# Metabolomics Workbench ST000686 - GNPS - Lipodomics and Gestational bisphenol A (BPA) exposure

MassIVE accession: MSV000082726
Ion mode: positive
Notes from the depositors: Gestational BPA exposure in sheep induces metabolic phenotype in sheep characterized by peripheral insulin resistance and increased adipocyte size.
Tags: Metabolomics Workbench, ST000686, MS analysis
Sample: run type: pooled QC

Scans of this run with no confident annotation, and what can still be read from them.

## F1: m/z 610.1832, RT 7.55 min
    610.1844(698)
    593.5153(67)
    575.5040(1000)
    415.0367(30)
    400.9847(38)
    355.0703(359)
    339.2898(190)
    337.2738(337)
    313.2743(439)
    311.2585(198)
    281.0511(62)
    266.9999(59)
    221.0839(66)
Reads as siloxane background ion. Confidence 0.95.

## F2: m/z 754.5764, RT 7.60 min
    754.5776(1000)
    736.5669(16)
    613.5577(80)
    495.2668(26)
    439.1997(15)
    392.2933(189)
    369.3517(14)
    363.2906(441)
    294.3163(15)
Tentatively the lipid PE O-38:4 (C43H80NO7P, [M+H]+). Confidence 0.59.
Peaks: 754.5776: precursor; 613.5577: C41H73O3+; 363.2906: C23H39O3+

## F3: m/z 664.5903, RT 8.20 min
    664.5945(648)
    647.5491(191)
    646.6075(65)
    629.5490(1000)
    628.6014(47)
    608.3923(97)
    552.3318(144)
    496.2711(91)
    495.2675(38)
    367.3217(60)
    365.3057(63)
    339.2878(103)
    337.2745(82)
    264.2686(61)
Neutral losses: H2O + NH3 to 629.5490. Tentative formulas, best first: C41H78NO5+, score 0.41. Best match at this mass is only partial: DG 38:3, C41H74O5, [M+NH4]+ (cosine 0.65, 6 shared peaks).

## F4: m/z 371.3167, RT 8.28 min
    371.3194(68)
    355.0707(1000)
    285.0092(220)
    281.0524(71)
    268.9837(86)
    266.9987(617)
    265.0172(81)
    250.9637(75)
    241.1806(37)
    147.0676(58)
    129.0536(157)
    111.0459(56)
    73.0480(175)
The ion is C22H43O4+. A better scan would help confirm this. Some main peaks are unassigned, so the spectrum may be mixed.

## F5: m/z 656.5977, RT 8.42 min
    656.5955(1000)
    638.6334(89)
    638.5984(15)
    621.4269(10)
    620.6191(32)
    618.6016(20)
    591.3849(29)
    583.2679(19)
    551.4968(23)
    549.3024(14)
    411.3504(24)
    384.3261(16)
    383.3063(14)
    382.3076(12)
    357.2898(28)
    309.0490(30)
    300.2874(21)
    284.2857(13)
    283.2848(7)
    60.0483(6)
The ion is C41H79NNaO3+. Another ion of the same compound would help confirm this.

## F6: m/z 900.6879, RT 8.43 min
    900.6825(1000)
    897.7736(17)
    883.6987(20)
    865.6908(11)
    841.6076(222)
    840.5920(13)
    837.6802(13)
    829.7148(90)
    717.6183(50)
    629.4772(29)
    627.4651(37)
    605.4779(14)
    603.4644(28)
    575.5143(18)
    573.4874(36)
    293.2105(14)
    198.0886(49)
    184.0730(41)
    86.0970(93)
Neutral losses: C3H9N to 841.6076. By mass alone: 86.0970 C5H12N+.

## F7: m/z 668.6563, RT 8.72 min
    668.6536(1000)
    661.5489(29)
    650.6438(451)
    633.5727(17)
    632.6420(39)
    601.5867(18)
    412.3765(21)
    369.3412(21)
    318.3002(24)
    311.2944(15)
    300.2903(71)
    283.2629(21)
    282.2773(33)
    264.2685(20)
Tentatively the lipid Cer 42:0;O3 (C42H85NO4, [M+H]+). Confidence 0.64.
Peaks: 668.6536: precursor; 650.6438: C42H84NO3+ loss of H2O; 412.3765: C25H50NO3+; 318.3002: C18H40NO3+; 300.2903: C18H38NO2+; 283.2629: C18H35O2+; 282.2773: C18H36NO+; 264.2685: C18H34N+

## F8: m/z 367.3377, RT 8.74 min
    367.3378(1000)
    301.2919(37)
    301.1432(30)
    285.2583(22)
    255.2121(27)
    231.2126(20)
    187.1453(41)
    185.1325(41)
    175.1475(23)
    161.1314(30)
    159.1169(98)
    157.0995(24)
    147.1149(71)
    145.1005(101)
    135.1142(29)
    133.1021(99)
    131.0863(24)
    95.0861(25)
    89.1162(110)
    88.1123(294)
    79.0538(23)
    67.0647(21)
By mass alone: 159.1169 C12H15+, 133.1021 C10H13+, 131.0863 C10H11+, 95.0861 C7H11+, 88.1123 C5H14N+, 79.0538 C6H7+.

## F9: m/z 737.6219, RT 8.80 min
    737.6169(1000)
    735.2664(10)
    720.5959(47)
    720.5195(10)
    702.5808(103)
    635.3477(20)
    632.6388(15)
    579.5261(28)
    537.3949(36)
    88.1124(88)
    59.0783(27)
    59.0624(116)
Tentative composition C47H81N2O4+. Another ion of the same compound would help confirm this. Confidence 0.67.
Peaks: 737.6169: precursor; 720.5959: C47H78NO4+ loss of NH3; 702.5808: C47H76NO3+ loss of H2O + NH3; 579.5261: C39H67N2O+; 537.3949: C35H53O4+; 88.1124: C5H14N+

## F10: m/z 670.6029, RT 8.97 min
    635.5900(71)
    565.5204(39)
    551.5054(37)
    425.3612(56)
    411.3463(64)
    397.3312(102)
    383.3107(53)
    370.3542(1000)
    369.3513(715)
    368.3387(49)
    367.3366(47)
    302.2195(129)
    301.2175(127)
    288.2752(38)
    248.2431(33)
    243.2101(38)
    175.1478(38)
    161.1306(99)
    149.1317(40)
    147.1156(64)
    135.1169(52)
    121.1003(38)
Tentative composition C40H80NO6+. A better scan would help confirm this.

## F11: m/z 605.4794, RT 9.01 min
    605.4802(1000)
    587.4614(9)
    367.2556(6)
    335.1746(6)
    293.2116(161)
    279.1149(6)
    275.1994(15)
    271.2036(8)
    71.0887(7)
Tentative composition C37H65O6+. Confidence 0.75.
Peaks: 605.4802: precursor; 293.2116: C18H29O3+; 275.1994: C18H27O2+; 271.2036: C19H27O+

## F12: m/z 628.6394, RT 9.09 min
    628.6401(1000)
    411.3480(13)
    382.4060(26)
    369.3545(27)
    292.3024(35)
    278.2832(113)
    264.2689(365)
Ion C43H82NO+, likely [M+H-2H2O]+ of C43H85NO3; structure open. Likely class: Sphingolipids. Confidence 0.75.
Peaks: 628.6401: precursor; 382.4060: C25H52NO+; 278.2832: C19H36N+; 264.2689: C18H34N+

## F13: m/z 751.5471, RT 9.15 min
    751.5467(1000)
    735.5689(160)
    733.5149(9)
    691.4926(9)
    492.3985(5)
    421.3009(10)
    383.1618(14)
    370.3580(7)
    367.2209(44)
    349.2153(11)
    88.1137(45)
Tentative composition C49H76KO3+. Another ion of the same compound would help confirm this.

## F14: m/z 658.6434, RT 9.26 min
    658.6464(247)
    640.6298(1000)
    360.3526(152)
Tentative composition C42H85NNaO2+. Another ion of the same compound would help confirm this.

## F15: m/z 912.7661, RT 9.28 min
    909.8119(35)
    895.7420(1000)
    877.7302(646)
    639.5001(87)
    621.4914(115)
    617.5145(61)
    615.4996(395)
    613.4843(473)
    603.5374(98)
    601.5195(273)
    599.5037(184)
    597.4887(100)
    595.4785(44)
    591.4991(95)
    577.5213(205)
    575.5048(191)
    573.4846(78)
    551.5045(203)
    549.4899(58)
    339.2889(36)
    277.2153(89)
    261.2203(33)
Tentative composition C57H102NO7+.
Peaks: 895.7420: C57H99O7+ loss of NH3; 877.7302: C57H97O6+ loss of H2O + NH3; 639.5001: C41H67O5+; 617.5145: C39H69O5+; 615.4996: C39H67O5+; 613.4843: C39H65O5+; 603.5374: C39H71O4+; 601.5195: C39H69O4+; 599.5037: C39H67O4+; 597.4887: C39H65O4+; 591.4991: C37H67O5+; 577.5213: C37H69O4+; 575.5048: C37H67O4+; 573.4846: C37H65O4+; 551.5045: C35H67O4+; 549.4899: C35H65O4+; 277.2153: C18H29O2+

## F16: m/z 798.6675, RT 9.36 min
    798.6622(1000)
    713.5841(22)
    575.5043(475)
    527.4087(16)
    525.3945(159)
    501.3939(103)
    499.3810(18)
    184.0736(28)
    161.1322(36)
Tentative composition C50H88NO6+.
Peaks: 798.6622: precursor; 713.5841: C49H77O3+ loss of CH11NO3; 575.5043: C37H67O4+; 525.3945: C34H53O4+; 501.3939: C32H53O4+; 161.1322: C12H17+

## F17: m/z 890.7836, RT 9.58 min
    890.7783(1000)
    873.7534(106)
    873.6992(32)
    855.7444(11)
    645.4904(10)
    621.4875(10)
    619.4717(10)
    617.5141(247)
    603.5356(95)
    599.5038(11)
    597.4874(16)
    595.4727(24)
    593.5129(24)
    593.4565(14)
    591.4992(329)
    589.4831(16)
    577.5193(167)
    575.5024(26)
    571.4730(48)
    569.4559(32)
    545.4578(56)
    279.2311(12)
Tentative composition C55H104NO7+.
Peaks: 890.7783: precursor; 873.7534: C55H101O7+ loss of NH3; 617.5141: C39H69O5+; 603.5356: C39H71O4+; 593.5129: C37H69O5+; 591.4992: C37H67O5+; 589.4831: C37H65O5+; 577.5193: C37H69O4+; 575.5024: C37H67O4+; 545.4578: C35H61O4+

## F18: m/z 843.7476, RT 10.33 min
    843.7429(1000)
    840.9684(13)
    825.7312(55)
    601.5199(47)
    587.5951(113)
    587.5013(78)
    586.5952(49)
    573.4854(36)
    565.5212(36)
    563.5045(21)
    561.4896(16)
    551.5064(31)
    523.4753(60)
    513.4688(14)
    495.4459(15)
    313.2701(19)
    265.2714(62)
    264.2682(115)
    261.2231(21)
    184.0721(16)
The ion is C54H99O6+. Another ion of the same compound would help confirm this. Confidence 0.94.
Peaks: 843.7429: precursor; 825.7312: C54H97O5+ loss of H2O; 601.5199: C39H69O4+; 587.5013: C38H67O4+; 573.4854: C37H65O4+; 565.5212: C36H69O4+; 563.5045: C36H67O4+; 561.4896: C36H65O4+; 551.5064: C35H67O4+; 523.4753: C33H63O4+; 513.4688: C35H61O2+; 261.2231: C18H29O+

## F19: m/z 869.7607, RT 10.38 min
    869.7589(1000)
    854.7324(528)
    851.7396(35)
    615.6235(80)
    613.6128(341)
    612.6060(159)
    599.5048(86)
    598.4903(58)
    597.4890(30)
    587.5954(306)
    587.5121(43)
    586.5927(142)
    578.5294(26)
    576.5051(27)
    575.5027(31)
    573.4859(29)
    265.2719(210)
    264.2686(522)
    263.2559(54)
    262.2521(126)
The ion is C56H101O6+. Another ion of the same compound would help confirm this.

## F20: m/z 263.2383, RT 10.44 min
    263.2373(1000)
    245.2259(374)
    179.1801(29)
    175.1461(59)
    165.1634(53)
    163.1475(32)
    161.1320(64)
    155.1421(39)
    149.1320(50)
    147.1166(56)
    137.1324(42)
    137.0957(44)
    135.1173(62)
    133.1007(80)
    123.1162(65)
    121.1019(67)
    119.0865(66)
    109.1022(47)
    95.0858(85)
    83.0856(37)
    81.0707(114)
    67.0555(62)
Tentatively the lipid FA 18:2 (C18H32O2, [M+H-H2O]+). Confidence 0.67.
Peaks: 263.2373: precursor; 245.2259: C18H29+ loss of H2O; 179.1801: C13H23+ loss of C5H8O; 165.1634: C12H21+ loss of C6H10O; 163.1475: C12H19+; 161.1320: C12H17+; 155.1421: C10H19O+; 149.1320: C11H17+; 147.1166: C11H15+; 137.1324: C10H17+; 137.0957: C9H13O+; 135.1173: C10H15+; 133.1007: C10H13+; 123.1162: C9H15+; 121.1019: C9H13+; 119.0865: C9H11+; 109.1022: C8H13+; 95.0858: C7H11+; 83.0856: C6H11+; 81.0707: C6H9+; 67.0555: C5H7+

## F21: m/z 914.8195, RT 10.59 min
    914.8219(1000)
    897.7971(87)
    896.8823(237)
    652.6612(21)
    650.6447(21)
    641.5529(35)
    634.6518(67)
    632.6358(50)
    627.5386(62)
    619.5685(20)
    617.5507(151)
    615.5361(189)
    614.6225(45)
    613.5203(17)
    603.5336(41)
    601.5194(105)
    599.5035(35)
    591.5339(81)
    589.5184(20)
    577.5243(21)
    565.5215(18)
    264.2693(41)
The ion is C58H108NO6+. Confidence 0.99.
Peaks: 914.8219: precursor; 897.7971: C58H105O6+ loss of NH3; 652.6612: C42H86NO3+; 650.6447: C42H84NO3+; 641.5529: C42H73O4+; 634.6518: C42H84NO2+; 632.6358: C42H82NO2+; 627.5386: C41H71O4+; 619.5685: C40H75O4+; 617.5507: C40H73O4+; 615.5361: C40H71O4+; 614.6225: C42H80NO+; 613.5203: C40H69O4+; 603.5336: C39H71O4+; 601.5194: C39H69O4+; 599.5035: C39H67O4+; 591.5339: C38H71O4+; 589.5184: C38H69O4+; 565.5215: C36H69O4+; 264.2693: C18H34N+

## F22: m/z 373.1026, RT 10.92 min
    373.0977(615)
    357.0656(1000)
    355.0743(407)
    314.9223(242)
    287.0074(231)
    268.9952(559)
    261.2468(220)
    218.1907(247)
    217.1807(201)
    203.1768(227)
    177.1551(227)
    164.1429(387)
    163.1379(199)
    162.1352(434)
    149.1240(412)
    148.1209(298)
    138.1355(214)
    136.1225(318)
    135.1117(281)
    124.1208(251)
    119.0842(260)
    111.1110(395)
By mass alone: 135.1117 C5H15N2O2+.
